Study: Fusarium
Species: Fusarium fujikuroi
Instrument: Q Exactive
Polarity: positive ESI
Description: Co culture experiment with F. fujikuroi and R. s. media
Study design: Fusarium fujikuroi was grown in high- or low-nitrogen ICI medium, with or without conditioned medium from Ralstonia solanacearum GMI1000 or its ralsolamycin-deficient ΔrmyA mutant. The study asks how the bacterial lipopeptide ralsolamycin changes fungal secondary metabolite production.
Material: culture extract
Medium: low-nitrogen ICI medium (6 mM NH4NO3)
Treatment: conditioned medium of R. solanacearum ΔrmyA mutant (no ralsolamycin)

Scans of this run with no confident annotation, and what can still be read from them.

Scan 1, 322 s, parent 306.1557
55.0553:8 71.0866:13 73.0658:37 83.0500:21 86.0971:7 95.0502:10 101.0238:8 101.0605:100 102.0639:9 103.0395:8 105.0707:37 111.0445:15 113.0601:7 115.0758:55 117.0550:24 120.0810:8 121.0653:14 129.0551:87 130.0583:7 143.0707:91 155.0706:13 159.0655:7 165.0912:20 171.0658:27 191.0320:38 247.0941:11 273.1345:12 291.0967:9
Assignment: Tentative composition C13H24NO7+.
Peak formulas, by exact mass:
  171.0658 C8H11O4+
  165.0912 C10H13O2+
  159.0655 C7H11O4+
  155.0706 C8H11O3+
  143.0707 C7H11O3+
  129.0551 C6H9O3+
  121.0653 C8H9O+
  117.0550 C5H9O3+
  115.0758 C6H11O2+
  113.0601 C6H9O2+
  111.0445 C6H7O2+
  105.0707 C8H9+
  103.0395 C4H7O3+
  101.0605 C5H9O2+
  101.0238 C4H5O3+
  95.0502 C6H7O+
  83.0500 C5H7O+
  73.0658 C4H9O+
  71.0866 C5H11+
  55.0553 C4H7+

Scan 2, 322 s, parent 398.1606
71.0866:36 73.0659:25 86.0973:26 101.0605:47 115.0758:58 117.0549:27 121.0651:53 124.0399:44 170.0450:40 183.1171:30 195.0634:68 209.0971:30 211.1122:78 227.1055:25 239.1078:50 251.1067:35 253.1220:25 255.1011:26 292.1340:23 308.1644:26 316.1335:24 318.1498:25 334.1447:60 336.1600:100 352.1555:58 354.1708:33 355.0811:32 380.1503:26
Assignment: Tentative composition C22H24NO6+.
Peak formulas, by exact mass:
  380.1503 C22H22NO5+
  354.1708 C21H24NO4+
  352.1555 C21H22NO4+
  336.1600 C21H22NO3+
  334.1447 C21H20NO3+
  318.1498 C21H20NO2+
  316.1335 C21H18NO2+
  308.1644 C20H22NO2+
  292.1340 C19H18NO2+
  251.1067 C17H15O2+
  239.1078 C16H15O2+
  211.1122 C15H15O+
  209.0971 C15H13O+
  183.1171 C14H15+
  170.0450 C7H8NO4+
  124.0399 C6H6NO2+
  121.0651 C8H9O+
  117.0549 C5H9O3+
  115.0758 C6H11O2+
  101.0605 C5H9O2+
  86.0973 C5H12N+
  73.0659 C4H9O+
  71.0866 C5H11+

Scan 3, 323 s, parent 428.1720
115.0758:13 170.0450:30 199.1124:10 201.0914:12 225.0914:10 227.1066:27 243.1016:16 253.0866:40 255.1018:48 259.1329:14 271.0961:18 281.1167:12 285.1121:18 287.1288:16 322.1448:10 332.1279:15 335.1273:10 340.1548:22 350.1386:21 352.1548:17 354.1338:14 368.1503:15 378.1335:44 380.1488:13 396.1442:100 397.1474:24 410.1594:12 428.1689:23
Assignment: Reads as metal adduct ion.

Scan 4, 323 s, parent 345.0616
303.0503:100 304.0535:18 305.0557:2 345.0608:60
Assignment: Tentative formulas, best first: C17H13O8+ (score 0.11, explains 64%). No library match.

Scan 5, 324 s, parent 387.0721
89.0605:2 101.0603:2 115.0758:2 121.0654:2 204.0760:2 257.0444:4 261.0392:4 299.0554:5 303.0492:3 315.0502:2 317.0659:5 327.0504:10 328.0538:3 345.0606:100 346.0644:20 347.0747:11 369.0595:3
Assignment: Tentative composition C19H15O9+.
Peak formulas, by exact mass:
  345.0606 C17H13O8+
  327.0504 C17H11O7+
  317.0659 C16H13O7+
  299.0554 C16H11O6+

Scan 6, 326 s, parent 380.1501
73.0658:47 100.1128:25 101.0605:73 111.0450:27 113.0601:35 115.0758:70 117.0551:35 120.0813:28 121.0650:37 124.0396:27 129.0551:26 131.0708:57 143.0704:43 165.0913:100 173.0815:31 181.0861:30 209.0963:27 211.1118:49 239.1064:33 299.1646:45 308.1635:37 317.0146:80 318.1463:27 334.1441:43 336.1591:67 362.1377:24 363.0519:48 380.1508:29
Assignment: Low-mass fragments fit 131.0708 C6H11O3+, 129.0551 C6H9O3+, 124.0396 C6H6NO2+, 120.0813 C8H10N+, 117.0551 C5H9O3+, 115.0758 C6H11O2+, 113.0601 C6H9O2+, 111.0450 C6H7O2+, 101.0605 C5H9O2+, 100.1128 C6H14N+, 73.0658 C4H9O+. Often a marker: 120.0813 (phenylalanine immonium); isomers are possible. No confident formula. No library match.

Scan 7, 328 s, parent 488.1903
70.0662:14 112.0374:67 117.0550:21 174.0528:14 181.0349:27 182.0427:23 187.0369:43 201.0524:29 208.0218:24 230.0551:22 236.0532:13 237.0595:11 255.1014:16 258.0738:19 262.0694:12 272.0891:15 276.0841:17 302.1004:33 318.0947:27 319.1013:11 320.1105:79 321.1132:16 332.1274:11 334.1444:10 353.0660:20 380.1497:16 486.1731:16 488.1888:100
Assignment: Tentative composition C23H31NNaO9+.
Peak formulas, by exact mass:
  488.1888 C23H31NNaO9+ (precursor)
  334.1444 C21H20NO3+
  332.1274 C18H20O6+•
  320.1105 C14H19NNaO6+
  319.1013 C11H20NaO9+
  318.0947 C14H17NNaO6+
  302.1004 C14H17NNaO5+
  276.0841 C12H15NNaO5+
  272.0891 C12H16O7+•
  262.0694 C11H13NNaO5+
  258.0738 C12H13NNaO4+
  255.1014 C16H15O3+
  237.0595 C6H14NaO8+
  236.0532 C9H11NNaO5+
  230.0551 C11H11NaO4+•
  208.0218 C7H7NNaO5+
  201.0524 C10H10NaO3+
  187.0369 C9H8NaO3+
  182.0427 C6H9NNaO4+
  181.0349 C5H9O7+
  174.0528 C8H9NNaO2+
  117.0550 C5H9O3+
  112.0374 C3H7NNaO2+
  70.0662 C4H8N+

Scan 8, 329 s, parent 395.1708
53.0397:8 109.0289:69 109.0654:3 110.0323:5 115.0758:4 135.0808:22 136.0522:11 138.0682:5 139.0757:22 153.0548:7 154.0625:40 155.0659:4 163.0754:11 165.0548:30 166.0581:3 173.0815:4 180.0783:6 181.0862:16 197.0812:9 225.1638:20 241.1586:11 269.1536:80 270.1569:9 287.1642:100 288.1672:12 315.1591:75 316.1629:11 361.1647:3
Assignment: Tentative formulas, best first: C20H27O8+ (score 0.54, explains 87%); C21H23N4O4+ (score 0.20, explains 87%). Top candidate: [M+H]+ of C20H26O8. Assuming C20H27O8+: main product ions: 315.1591 C19H23O4+, 287.1642 C18H23O3+, 269.1536 C18H21O2+, 241.1586 C17H21O+, 225.1638 C17H21+, 197.0812 C10H13O4+, 181.0862 C10H13O3+, 165.0548 C9H9O3+, 163.0754 C10H11O2+, 153.0548 C8H9O3+, 139.0757 C8H11O2+, 135.0808 C9H11O+, 109.0289 C6H5O2+, 53.0397 C4H5+. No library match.

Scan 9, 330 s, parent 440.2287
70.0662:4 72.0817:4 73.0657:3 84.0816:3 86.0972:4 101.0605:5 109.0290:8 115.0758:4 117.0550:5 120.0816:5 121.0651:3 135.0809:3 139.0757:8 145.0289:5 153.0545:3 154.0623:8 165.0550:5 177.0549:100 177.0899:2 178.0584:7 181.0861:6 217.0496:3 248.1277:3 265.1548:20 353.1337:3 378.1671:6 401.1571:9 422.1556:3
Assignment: Low-mass fragments fit 120.0816 C8H10N+, 117.0550 C5H9O3+, 109.0290 C6H5O2+. No confident formula. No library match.

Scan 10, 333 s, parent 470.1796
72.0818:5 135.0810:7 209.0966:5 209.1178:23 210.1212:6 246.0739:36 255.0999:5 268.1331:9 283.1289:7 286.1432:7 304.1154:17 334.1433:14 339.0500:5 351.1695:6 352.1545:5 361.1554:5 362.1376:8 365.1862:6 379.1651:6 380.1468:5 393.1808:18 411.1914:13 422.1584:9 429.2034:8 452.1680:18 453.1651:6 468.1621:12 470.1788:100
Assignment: Low-mass fragments fit 135.0810 C9H11O+. Tentative formulas, best first: C23H29NNaO8+ (score 0.37, explains 79%). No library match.

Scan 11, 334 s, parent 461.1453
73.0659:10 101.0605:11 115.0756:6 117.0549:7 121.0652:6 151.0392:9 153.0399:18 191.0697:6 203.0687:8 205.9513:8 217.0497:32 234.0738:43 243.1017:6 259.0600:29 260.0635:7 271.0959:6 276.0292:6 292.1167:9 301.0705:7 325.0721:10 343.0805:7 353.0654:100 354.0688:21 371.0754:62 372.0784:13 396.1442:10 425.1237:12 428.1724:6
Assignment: Low-mass fragments fit 121.0652 C8H9O+, 117.0549 C5H9O3+, 115.0756 C6H11O2+, 101.0605 C5H9O2+. No confident formula. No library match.

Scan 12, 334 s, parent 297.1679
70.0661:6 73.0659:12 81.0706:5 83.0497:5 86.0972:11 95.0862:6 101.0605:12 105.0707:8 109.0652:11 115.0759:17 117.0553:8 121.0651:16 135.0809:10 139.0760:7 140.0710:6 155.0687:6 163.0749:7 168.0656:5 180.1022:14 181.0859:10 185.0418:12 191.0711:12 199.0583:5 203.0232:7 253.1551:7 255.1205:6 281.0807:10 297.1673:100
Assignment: Low-mass fragments fit 117.0553 C5H9O3+, 115.0759 C6H11O2+, 105.0707 C8H9+, 101.0605 C5H9O2+, 95.0862 C7H11+, 86.0972 C5H12N+, 83.0497 C5H7O+, 81.0706 C6H9+, 70.0661 C4H8N+. Often a marker: 86.0972 (leucine or isoleucine immonium), 70.0661 (proline immonium); isomers are possible. No confident formula. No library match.

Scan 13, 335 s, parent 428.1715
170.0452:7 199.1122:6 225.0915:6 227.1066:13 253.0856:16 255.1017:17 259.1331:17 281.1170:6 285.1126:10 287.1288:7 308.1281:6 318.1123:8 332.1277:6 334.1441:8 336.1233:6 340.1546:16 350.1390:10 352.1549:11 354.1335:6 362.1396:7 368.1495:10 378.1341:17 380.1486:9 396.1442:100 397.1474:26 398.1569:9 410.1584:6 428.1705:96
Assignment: Reads as metal adduct ion.

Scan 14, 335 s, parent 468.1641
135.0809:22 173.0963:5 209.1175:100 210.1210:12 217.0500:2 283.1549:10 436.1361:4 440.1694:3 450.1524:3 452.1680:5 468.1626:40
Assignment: Tentative composition C23H27NNaO8+. This ion alone may not settle the call.
Peak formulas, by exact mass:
  468.1626 C23H27NNaO8+ (precursor)
  283.1549 C15H23O5+
  209.1175 C12H17O3+
  173.0963 C12H13O+
  135.0809 C9H11O+

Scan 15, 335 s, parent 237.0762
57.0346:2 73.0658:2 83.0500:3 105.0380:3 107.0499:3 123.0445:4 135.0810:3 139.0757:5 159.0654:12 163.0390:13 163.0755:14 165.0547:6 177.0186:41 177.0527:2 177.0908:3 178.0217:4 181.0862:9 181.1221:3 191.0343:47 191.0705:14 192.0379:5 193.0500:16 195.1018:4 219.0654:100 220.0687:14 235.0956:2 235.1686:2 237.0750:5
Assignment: [M+H]+ of C12H12O5; a weak lead is Orthosporin, CC(O)Cc1cc2cc(O)cc(O)c2c(=O)o1 or something close to it.
Ranked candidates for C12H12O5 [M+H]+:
  Orthosporin, CC(O)Cc1cc2cc(O)cc(O)c2c(=O)o1 0.26
  not listed 0.74
Peak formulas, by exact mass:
  237.0750 C12H13O5+ (precursor)
  219.0654 C12H11O4+
  193.0500 C10H9O4+
  191.0705 C11H11O3+
  191.0343 C10H7O4+
  181.0862 C10H13O3+
  177.0186 C9H5O4+
  165.0547 C9H9O3+
  163.0755 C10H11O2+
  163.0390 C9H7O3+
  139.0757 C8H11O2+
  123.0445 C7H7O2+

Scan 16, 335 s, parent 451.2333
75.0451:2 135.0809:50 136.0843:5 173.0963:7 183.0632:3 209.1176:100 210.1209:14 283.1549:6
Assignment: [M+H]+ of C24H34O8, probably CC(C)(c1ccc(OCC(O)CO)cc1)c1ccc(OCC(O)COCC(O)CO)cc1.
Ranked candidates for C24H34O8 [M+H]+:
  CC(C)(c1ccc(OCC(O)CO)cc1)c1ccc(OCC(O)COCC(O)CO)cc1 0.79
  not listed 0.21
Peak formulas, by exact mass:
  283.1549 C15H23O5+ (*C(C)(C)c1ccc(OCC(O)COCC(O)CO)cc1)
  209.1176 C12H17O3+ (*C(C)(C)c1ccc(OCC(O)CO)cc1)
  173.0963 C12H13O+
  135.0809 C9H11O+

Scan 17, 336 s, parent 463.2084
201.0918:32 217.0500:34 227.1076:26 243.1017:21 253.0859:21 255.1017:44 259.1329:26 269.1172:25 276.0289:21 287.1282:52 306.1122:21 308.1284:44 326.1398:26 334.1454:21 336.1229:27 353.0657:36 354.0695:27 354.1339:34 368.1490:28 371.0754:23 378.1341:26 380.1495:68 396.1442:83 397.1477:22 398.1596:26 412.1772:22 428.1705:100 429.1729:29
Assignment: Tentative formulas, best first: C23H31N2O8+ (score 0.10, explains 81%). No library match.

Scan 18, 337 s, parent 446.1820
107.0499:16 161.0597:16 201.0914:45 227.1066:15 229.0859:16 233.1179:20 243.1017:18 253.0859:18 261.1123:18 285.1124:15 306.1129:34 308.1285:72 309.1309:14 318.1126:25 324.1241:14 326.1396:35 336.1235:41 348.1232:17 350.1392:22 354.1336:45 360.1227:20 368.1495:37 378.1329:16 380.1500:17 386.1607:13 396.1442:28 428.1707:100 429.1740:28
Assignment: Tentative composition C23H28NO8+.
Peak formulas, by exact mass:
  428.1707 C23H26NO7+
  396.1442 C22H22NO6+
  386.1607 C21H24NO6+
  380.1500 C22H22NO5+
  378.1329 C19H22O8+•
  368.1495 C21H22NO5+
  360.1227 C19H20O7+•
  354.1336 C20H20NO5+
  350.1392 C21H20NO4+
  348.1232 C21H18NO4+
  336.1235 C20H18NO4+
  326.1396 C19H20NO4+
  324.1241 C19H18NO4+
  318.1126 C20H16NO3+
  308.1285 C19H18NO3+
  285.1124 C17H17O4+
  261.1123 C15H17O4+
  253.0859 C16H13O3+
  243.1017 C15H15O3+
  233.1179 C14H17O3+
  229.0859 C14H13O3+
  227.1066 C15H15O2+
  201.0914 C13H13O2+
  161.0597 C10H9O2+
  107.0499 C7H7O+

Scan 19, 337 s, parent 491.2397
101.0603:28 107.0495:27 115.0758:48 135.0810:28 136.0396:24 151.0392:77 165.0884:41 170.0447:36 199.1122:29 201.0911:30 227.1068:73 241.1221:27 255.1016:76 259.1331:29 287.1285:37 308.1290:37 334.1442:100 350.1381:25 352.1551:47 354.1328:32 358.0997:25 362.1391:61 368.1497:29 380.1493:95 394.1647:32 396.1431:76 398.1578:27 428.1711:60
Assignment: Low-mass fragments fit 135.0810 C9H11O+, 115.0758 C6H11O2+, 107.0495 C7H7O+, 101.0603 C5H9O2+. No confident formula. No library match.
